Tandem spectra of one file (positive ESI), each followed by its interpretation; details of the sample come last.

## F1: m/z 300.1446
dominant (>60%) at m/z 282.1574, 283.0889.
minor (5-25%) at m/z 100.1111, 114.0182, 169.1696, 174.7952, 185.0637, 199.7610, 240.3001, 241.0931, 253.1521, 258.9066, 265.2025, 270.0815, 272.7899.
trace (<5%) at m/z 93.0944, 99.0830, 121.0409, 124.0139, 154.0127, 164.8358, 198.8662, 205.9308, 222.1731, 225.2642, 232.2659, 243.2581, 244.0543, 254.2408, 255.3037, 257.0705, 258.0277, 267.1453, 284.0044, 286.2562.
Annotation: By mass alone: 114.0182 C4H4NO3+. No confident formula. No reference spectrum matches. Elutes at 2 s.

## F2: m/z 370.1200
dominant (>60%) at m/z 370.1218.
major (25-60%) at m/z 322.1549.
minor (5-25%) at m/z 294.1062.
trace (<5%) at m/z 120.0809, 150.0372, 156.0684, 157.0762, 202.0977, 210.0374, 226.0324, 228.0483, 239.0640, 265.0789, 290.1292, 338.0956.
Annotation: Ranked ion formulas (unconfirmed): C19H20N3O3S+, score 0.09. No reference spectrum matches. Elutes at 197 s.

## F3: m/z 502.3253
dominant (>60%) at m/z 443.2534 [C21H41NaO6P+ loss of C3H9N].
major (25-60%) at m/z 104.1070 [C5H14NO+], 459.2488.
minor (5-25%) at m/z 502.3282 [C24H50NNaO6P+ precursor].
trace (<5%) at m/z 146.9820, 339.2897, 441.2390.
Annotation: Probably LPC O-16:1, C24H50NO6P, as [M+Na]+. Confidence 0.83. Elutes at 490 s.

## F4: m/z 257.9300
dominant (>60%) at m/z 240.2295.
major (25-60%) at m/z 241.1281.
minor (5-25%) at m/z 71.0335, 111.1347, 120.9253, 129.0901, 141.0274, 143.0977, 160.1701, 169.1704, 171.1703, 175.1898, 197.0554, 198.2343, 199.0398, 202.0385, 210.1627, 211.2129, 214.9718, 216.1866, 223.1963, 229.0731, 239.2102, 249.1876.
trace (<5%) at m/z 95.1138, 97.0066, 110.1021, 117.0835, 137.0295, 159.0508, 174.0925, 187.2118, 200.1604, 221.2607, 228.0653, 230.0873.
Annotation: No confident formula. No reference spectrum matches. Elutes at 632 s.

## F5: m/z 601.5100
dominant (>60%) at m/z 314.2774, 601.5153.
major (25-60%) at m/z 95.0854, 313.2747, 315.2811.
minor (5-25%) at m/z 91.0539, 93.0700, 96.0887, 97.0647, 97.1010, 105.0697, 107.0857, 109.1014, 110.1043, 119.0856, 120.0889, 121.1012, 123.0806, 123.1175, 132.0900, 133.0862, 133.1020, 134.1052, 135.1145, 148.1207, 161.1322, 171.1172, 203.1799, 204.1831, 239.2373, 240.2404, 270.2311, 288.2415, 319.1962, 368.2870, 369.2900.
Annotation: Ion formula probably C39H67O4+. The selected precursor is its M+2 isotope peak. Confidence 0.67. Elutes at 895 s.

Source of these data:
Acquired on: LTQ Velos ETD
Run type: pooled QC
Method: LC-MS/MS lipidomics positive mode
Project: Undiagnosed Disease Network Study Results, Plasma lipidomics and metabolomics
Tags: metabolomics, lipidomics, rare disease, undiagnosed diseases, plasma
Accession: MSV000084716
